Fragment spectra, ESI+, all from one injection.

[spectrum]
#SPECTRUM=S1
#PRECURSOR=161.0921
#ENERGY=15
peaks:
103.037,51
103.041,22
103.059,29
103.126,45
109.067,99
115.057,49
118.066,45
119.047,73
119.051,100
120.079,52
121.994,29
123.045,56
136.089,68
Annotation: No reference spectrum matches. Formula: undetermined. Precursor loses C3H6 to 119.047. Observed at 86 s.

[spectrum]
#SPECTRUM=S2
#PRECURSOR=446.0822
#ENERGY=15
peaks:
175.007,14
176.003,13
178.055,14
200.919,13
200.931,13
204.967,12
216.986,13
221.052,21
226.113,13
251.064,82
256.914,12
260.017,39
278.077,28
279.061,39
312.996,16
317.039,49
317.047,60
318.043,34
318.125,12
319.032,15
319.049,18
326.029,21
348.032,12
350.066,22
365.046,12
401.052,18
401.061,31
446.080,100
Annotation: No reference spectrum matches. Formula: undetermined. Precursor loses CH3NO to 401.061. Observed at 94 s.

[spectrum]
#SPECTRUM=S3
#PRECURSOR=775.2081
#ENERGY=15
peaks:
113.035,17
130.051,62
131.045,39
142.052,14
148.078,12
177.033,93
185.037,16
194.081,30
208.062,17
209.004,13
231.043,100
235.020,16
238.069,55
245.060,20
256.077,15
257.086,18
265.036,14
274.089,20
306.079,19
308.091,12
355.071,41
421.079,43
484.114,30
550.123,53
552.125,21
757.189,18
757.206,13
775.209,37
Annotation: Tentative composition C26H43N6O17S2+. (p = 0.59). Observed at 133 s.
Candidates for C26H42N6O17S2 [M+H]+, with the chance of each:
- NC(CCC(=O)NC(CSSCC(NC(=O)CCC(NCC(=O)C(O)C(O)C(O)CO)C(=O)O)C(=O)NCC(=O)O)C(=O)NCC(=O)O)C(=O)O (in silico), p=17%
- none of these, p=83%
Peak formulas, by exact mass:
- 775.209 C26H43N6O17S2+ (precursor)
- 757.206 C26H41N6O16S2+
- 194.081 C10H12NO3+
- 131.045 C4H7N2O3+
- 130.051 C5H8NO3+
- 113.035 C4H5N2O2+

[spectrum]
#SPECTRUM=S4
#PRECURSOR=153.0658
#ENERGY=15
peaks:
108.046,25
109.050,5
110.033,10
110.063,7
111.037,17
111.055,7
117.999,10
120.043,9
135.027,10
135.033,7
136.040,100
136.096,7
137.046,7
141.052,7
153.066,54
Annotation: Likely N1-Methyl-2-pyridone-5-carboxamide, Cn1cc(C(N)=O)ccc1=O (C7H8N2O2, [M+H]+). A better scan would help confirm this. (p = 0.79). Observed at 143 s.
Candidates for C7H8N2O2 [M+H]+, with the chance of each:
- N1-Methyl-2-pyridone-5-carboxamide, Cn1cc(C(N)=O)ccc1=O, p=79%
- none of these, p=21%
Peak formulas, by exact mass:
- 153.066 C7H9N2O2+ (precursor)
- 136.040 C7H6NO2+
- 111.055 C5H7N2O+
- 108.046 C6H6NO+

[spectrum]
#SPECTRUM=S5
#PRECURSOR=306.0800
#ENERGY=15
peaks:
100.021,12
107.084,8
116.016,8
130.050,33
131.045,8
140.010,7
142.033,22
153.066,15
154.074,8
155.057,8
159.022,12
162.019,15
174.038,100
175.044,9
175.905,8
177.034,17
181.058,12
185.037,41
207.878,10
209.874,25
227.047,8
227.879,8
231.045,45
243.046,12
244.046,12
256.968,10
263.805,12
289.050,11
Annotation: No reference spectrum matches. Formula: undetermined. Precursor loses C5H8O4 to 174.038, C6H8O6 to 130.050. Low-mass fragments fit 130.050 C5H8NO3+. Observed at 180 s.

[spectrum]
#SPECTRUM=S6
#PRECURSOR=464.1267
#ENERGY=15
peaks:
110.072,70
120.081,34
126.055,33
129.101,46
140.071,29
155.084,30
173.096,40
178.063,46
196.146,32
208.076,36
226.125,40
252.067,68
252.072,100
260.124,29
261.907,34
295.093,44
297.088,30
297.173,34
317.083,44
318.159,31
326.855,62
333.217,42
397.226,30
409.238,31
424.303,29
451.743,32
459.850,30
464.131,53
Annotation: [M+Na]+ of C19H19N7O6; best candidate, uncertain: folic acid, Nc1nc(=O)c2nc(CNc3ccc(C(=O)NC(CCC(=O)O)C(=O)O)cc3)cnc2[nH]1. (p = 0.58) The spectrum may be mixed. Observed at 338 s.
Candidates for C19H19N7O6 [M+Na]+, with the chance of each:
- folic acid, Nc1nc(=O)c2nc(CNc3ccc(C(=O)NC(CCC(=O)O)C(=O)O)cc3)cnc2[nH]1, p=58%
- none of these, p=42%
Peak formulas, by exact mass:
- 464.131 C19H19N7NaO6+ (precursor)
- 317.083 C10H12N7NaO4+•
- 178.063 C11H9NNa+
- 173.096 C12H13O+
- 140.071 C7H10NO2+
- 126.055 C6H8NO2+
- 120.081 C8H10N+
- 110.072 C5H8N3+

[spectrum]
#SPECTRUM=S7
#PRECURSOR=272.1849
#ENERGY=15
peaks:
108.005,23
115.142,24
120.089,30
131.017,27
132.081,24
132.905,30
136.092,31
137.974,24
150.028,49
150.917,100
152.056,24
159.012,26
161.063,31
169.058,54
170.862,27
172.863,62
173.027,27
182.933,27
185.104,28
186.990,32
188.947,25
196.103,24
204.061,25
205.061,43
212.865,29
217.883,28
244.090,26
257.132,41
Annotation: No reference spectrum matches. Formula: undetermined. Observed at 392 s.

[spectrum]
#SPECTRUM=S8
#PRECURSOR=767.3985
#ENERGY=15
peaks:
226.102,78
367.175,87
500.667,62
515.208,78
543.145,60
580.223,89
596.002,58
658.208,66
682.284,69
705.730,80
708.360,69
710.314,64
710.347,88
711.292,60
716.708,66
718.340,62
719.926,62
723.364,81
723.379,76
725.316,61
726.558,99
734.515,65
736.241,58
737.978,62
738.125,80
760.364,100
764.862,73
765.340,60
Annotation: Tentative composition C31H56N10NaO11+. This ion alone may not settle the call. Some main peaks are unassigned, so the spectrum may be mixed. Observed at 414 s.

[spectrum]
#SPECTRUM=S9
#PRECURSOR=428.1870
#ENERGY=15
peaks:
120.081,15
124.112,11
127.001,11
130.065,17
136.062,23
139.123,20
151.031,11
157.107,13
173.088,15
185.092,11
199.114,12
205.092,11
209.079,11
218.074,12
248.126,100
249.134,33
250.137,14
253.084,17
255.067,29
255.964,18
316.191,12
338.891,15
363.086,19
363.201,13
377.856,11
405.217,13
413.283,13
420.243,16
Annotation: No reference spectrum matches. Formula: undetermined. Precursor loses C6H12O6 to 248.126. Low-mass fragments fit 139.123 C8H15N2+, 130.065 C9H8N+, 120.081 C8H10N+. Commonly read as 130.065 (indole methylene), though other structures fit. Observed at 425 s.

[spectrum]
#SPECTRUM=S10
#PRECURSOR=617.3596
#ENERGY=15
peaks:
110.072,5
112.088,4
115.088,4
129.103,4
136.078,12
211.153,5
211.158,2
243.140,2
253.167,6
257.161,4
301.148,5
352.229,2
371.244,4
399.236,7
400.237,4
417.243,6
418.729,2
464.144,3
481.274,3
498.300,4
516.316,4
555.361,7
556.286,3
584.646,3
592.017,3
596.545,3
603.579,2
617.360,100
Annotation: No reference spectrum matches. Formula: undetermined. Low-mass fragments fit 129.103 C6H13N2O+, 115.088 C5H11N2O+. The spectrum may be mixed. Observed at 426 s.

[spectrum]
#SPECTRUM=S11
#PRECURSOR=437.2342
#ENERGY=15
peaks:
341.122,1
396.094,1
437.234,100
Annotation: Composition C18H38NaO10+; not identified further. This ion alone may not settle the call. Observed at 446 s.

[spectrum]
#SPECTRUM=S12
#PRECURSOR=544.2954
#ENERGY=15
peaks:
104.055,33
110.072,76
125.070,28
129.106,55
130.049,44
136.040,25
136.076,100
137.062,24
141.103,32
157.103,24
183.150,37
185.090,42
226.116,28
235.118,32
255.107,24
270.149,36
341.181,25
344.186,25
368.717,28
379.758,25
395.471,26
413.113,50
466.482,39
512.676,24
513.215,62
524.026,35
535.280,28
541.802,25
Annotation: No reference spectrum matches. Formula: undetermined. Low-mass fragments fit 157.103 C12H13+, 141.103 C7H13N2O+, 136.076 C8H10NO+. Commonly read as 136.076 (tyrosine immonium), though other structures fit. The spectrum may be mixed. Observed at 451 s.

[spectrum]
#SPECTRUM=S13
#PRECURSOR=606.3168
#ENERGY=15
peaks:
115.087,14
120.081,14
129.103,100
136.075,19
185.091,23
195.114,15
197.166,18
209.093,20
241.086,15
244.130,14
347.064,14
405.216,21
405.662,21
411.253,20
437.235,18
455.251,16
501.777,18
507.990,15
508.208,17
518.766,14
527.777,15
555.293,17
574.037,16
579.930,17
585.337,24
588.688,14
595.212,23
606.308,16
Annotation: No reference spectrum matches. Formula: undetermined. Low-mass fragments fit 120.081 C8H10N+, 115.087 C5H11N2O+. The spectrum may be mixed. Observed at 452 s.

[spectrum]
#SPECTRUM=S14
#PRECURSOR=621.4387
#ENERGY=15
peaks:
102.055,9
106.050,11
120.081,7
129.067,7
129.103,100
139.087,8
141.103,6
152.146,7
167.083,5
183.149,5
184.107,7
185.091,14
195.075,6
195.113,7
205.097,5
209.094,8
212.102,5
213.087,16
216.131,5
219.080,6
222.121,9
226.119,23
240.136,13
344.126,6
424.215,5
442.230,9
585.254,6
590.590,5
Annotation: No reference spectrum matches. Formula: undetermined. Low-mass fragments fit 120.081 C8H10N+, 106.050 C3H8NO3+, 102.055 C4H8NO2+. The spectrum may be mixed. Observed at 458 s.

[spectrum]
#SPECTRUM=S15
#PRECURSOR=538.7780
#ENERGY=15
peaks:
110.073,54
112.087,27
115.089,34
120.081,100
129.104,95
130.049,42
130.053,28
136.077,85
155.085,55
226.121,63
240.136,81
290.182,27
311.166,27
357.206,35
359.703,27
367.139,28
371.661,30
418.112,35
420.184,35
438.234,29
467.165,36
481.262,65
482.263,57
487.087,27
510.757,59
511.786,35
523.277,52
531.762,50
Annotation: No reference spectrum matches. Formula: undetermined. Low-mass fragments fit 136.077 C8H10NO+, 120.081 C8H10N+. Commonly read as 136.077 (tyrosine immonium), 120.081 (phenylalanine immonium), though other structures fit. The spectrum may be mixed. Observed at 482 s.

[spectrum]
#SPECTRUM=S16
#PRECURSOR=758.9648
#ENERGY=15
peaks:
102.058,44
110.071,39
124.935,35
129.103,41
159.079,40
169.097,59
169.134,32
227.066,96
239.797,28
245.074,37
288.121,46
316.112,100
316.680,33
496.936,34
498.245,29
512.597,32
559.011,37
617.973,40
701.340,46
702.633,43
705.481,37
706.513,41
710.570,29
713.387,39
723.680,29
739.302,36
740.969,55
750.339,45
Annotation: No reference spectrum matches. Formula: undetermined. Low-mass fragments fit 129.103 C6H13N2O+, 110.071 C5H8N3+. Commonly read as 110.071 (histidine immonium), though other structures fit. The spectrum may be mixed. Observed at 496 s.

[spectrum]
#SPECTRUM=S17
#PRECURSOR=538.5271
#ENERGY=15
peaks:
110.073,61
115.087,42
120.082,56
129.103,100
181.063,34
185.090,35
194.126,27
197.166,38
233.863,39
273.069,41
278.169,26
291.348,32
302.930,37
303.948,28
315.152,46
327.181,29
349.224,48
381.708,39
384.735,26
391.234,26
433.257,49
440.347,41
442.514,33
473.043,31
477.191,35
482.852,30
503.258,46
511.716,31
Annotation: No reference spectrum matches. Formula: undetermined. Low-mass fragments fit 129.103 C6H13N2O+, 115.087 C5H11N2O+. The spectrum may be mixed. Observed at 502 s.

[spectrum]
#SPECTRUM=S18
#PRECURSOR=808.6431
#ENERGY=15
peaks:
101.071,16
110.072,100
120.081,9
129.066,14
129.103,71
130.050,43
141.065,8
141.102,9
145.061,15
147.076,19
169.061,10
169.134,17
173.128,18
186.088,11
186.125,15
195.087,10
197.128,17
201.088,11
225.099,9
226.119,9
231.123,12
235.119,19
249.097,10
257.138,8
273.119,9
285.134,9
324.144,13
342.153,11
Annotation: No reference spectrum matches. Formula: undetermined. Low-mass fragments fit 169.061 C7H9N2O3+, 147.076 C5H11N2O3+, 130.050 C5H8NO3+, 120.081 C8H10N+, 101.071 C4H9N2O+. The spectrum may be mixed. Observed at 582 s.

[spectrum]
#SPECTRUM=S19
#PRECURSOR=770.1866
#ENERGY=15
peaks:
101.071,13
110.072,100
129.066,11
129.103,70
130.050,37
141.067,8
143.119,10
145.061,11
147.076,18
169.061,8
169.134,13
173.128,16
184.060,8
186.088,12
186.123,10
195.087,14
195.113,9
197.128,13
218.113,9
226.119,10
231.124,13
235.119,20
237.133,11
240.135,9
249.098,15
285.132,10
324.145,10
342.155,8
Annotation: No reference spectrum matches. Formula: undetermined. Low-mass fragments fit 147.076 C5H11N2O3+, 145.061 C5H9N2O3+, 143.119 C7H15N2O+, 130.050 C5H8NO3+, 101.071 C4H9N2O+. The spectrum may be mixed. Observed at 582 s.

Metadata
Mass spectrometer: Waters SYNAPT G2-S
